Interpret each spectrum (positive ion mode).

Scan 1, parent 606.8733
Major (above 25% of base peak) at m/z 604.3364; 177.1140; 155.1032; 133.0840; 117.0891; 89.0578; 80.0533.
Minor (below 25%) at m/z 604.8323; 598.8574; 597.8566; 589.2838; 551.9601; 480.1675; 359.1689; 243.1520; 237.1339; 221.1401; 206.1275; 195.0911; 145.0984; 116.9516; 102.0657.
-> By mass alone: 102.0657 C3H8N3O+. Formula: undetermined. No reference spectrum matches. Retention time: 216 s.

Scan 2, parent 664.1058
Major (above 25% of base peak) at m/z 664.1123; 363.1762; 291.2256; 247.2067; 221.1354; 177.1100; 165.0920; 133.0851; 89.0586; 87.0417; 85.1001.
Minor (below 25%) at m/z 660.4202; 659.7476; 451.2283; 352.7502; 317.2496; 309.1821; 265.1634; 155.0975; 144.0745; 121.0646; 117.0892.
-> By mass alone: 89.0586 C4H9O2+, 85.1001 C6H13+. Formula: undetermined. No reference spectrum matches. Retention time: 367 s.

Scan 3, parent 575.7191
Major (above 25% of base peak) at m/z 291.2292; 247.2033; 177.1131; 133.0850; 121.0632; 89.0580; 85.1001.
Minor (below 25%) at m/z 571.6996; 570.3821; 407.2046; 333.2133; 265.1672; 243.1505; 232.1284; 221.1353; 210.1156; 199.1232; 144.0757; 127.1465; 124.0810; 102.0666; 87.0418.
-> By mass alone: 144.0757 C5H10N3O2+, 85.1001 C6H13+. Formula: undetermined. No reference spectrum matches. Retention time: 370 s.

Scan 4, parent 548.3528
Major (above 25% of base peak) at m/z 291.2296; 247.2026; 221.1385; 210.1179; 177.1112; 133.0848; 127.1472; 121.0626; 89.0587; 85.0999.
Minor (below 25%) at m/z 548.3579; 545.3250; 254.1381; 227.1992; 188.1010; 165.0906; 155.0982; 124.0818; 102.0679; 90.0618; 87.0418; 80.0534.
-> By mass alone: 127.1472 C9H19+, 89.0587 C4H9O2+. Formula: undetermined. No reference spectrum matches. Retention time: 370 s.

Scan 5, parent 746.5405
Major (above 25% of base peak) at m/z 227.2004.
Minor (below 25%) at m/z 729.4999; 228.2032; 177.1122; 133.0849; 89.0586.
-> By mass alone: 89.0586 C4H9O2+. Formula candidates: C40H76NO11+ (75% of fragment height). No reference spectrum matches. Retention time: 374 s.

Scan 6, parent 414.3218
Major (above 25% of base peak) at m/z 397.2886; 271.1534 [C14H23O5+ loss of C9H21N].
Minor (below 25%) at m/z 414.3157 [precursor]; 412.2697; 398.2892; 307.6803; 290.2043; 281.1622; 272.1626; 271.0927; 213.1619; 191.1808; 165.0905 [C10H13O2+]; 149.0610; 147.0769; 133.0820; 131.0872; 127.1499; 121.0648 [C8H9O+]; 119.0839; 89.0567; 85.1018 [C6H13+].
-> Likely formula C23H40O5 ([M+NH4]+, ion C23H44NO5+). A better scan would help confirm this. Retention time: 388 s.
Structure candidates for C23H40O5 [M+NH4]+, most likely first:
  CCCCCCC(C)(C)c1ccc(OCCOCCOCCOCCO)cc1, p=0.37
  not listed, p=0.63

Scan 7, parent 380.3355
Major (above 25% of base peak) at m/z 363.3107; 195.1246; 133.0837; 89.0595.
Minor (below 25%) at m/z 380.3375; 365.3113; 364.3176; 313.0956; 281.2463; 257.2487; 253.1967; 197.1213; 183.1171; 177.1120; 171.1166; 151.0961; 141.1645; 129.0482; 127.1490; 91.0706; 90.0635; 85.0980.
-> By mass alone: 171.1166 C13H15+, 89.0595 C4H9O2+. Formula: undetermined. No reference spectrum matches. Retention time: 399 s.

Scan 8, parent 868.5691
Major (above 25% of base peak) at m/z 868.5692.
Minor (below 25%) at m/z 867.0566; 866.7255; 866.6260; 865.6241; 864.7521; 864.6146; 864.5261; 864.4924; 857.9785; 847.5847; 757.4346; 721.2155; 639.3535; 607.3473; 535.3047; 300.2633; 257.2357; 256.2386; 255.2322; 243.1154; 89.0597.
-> By mass alone: 89.0597 C4H9O2+. Formula: undetermined. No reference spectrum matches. Retention time: 409 s.

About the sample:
Source: Homo sapiens
Acquired on: maXis impact HD
Material: stool (fecal swab)
Method: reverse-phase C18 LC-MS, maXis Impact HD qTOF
Extract: 90% ethanol-water
Dataset: American Gut Phase 1 - Metabolomics
